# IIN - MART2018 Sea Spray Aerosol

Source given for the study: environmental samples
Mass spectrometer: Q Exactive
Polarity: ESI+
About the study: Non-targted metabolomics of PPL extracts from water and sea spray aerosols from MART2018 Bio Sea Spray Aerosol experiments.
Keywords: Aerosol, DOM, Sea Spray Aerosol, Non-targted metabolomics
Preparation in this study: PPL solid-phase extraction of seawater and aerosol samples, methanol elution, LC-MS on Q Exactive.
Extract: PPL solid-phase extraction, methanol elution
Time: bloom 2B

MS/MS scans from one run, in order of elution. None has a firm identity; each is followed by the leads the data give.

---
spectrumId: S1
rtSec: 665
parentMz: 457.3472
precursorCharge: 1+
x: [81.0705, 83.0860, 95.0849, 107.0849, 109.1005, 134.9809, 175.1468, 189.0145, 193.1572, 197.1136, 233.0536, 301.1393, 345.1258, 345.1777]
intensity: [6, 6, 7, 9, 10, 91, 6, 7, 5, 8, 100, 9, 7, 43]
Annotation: Tentative composition C24H50NaO6+. Another ion of the same compound would help confirm this.

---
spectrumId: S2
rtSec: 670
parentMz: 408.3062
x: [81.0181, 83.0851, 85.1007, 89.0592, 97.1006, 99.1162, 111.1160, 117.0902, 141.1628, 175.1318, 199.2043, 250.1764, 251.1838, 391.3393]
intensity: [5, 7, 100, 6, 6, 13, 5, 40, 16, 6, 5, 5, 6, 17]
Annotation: By mass alone: 141.1628 C10H21+, 117.0902 C6H13O2+, 99.1162 C7H15+, 97.1006 C7H13+, 89.0592 C4H9O2+, 85.1007 C6H13+, 83.0851 C6H11+.

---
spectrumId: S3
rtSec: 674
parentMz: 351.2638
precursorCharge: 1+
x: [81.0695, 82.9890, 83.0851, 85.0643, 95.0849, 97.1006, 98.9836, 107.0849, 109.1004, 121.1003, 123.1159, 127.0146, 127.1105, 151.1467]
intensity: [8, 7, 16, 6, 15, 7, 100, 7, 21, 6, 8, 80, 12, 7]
label: ["C6H9+", "H4O3P+", "C6H11+", "C5H9O+", "C7H11+", "C7H13+", "H4O4P+", "C8H11+", "C8H13+", "C9H13+", "C9H15+", "C2H8O4P+", "C8H15O+", "C11H19+"]
Annotation: Tentative composition C18H40O4P+. Class: Organic phosphoric acids and derivatives.
Candidates for C18H39O4P [M+H]+, with the chance of each: ethyl 14-methylpentadecan-7-yl hydrogen phosphate, CCCCCCC(CCCCCCC(C)C)OP(=O)(O)OCC 0.12 | ethyl hexyl 8-methylnonyl phosphate, CCCCCCOP(=O)(OCC)OCCCCCCCC(C)C 0.05 | octadecyl dihydrogen phosphate, CCCCCCCCCCCCCCCCCCOP(=O)(O)O 0.05 | none of these 0.78

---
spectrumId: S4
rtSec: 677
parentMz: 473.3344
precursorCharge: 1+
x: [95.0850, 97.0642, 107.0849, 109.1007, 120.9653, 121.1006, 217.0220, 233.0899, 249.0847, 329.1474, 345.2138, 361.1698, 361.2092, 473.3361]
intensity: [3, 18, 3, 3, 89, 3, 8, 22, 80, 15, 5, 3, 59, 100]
label: [null, "C6H9O+", null, null, null, null, null, "C8H19NaO4P+", "C8H19NaO5P+", null, "C16H35NaO4P+", null, "C16H35NaO5P+", "precursor"]
Annotation: Ion C24H51NaO5P+, likely [M+Na]+ of C24H51O5P; structure open. Class: Organic phosphoric acids and derivatives.

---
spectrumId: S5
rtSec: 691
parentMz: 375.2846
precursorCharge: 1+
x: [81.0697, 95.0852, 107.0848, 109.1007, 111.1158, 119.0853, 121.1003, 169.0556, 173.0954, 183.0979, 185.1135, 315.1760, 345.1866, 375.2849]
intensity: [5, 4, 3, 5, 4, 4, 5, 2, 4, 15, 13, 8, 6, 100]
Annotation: By mass alone: 121.1003 C9H13+, 119.0853 C9H11+, 111.1158 C8H15+, 109.1007 C8H13+, 107.0848 C8H11+, 95.0852 C7H11+, 81.0697 C6H9+.
